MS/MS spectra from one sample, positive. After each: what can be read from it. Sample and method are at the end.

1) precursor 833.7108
{833.7078, 100} [C47H98N2O7P+ (precursor)] {801.6835, 34} [C46H94N2O6P+ loss of CH4O] {801.5549, 14} {777.5627, 50} {776.5607, 4}
{727.5987, 18} {686.5740, 6} {660.6005, 2} {636.5445, 7} {393.2952, 6}
{392.2907, 8} [C20H43NO4P+] {386.2779, 14} {385.2742, 15} {341.3047, 2} [C21H41O3+] {219.1741, 6} [C15H23O+]
{184.0725, 27} [C5H15NO4P+]
Ion formula probably C47H98N2O7P+. A better scan would help confirm this. It comes off at 7.9 min.

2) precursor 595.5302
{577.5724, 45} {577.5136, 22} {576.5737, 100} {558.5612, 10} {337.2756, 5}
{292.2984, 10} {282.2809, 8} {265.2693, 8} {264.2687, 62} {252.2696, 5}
Ion formula probably C37H71O5+. This ion alone may not settle the call. Much of the strong signal is not assigned to this ion. It comes off at 8.0 min.

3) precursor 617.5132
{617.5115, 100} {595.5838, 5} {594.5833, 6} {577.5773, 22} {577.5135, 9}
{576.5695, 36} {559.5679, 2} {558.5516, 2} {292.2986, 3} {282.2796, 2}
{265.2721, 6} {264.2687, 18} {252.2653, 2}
Composition C37H70NaO5+; not identified further. This ion alone may not settle the call. It comes off at 8.0 min.

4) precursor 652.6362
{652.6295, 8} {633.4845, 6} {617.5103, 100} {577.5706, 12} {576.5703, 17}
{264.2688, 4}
Reads as inorganic or metal-containing ion. It comes off at 8.0 min.

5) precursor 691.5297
{691.5282, 100} [C43H72NaO5+ (precursor)] {681.6813, 2} {681.4843, 3} {664.4547, 19} {652.6327, 6}
{652.5555, 8} {633.4907, 2} {617.5143, 34} {608.3934, 4} {577.5765, 3}
{577.5262, 2} {576.5739, 6} {552.3334, 4} {496.2665, 3} {413.2653, 38} [C24H38NaO4+]
{301.1412, 15}
Ion formula probably C43H72NaO5+. It comes off at 8.0 min.

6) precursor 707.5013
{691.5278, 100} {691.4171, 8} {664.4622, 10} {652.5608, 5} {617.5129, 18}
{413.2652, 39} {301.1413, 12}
Composition C43H72KO5+; not identified further. This ion alone may not settle the call. Much of the strong signal is not assigned to this ion. It comes off at 8.0 min.

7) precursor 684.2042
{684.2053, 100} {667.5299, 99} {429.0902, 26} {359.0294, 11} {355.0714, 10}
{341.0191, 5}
Reads as siloxane background ion. A better scan would help confirm this. It comes off at 8.0 min.

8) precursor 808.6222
{808.6220, 100} [C47H87NO7P+ (precursor)] {776.6511, 39} {776.5589, 13} {752.5609, 42} [C43H79NO7P+ loss of C4H8] {699.4969, 9}
{684.2027, 43} {667.5945, 4} {667.5256, 13} [C39H74NO5P+•] {611.5421, 7} {579.5360, 9} [C37H71O4+]
{429.0894, 8} {417.3369, 8} [C27H45O3+] {392.2923, 16} {389.3056, 7} [C25H41O3+] {385.2751, 5} [C25H37O3+]
{361.2739, 19} [C23H37O3+] {359.0293, 7} {184.0725, 8} [C5H15NO4P+]
Ion formula probably C47H87NO7P+. It comes off at 8.0 min.

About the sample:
This injection: run type: pooled QC
Data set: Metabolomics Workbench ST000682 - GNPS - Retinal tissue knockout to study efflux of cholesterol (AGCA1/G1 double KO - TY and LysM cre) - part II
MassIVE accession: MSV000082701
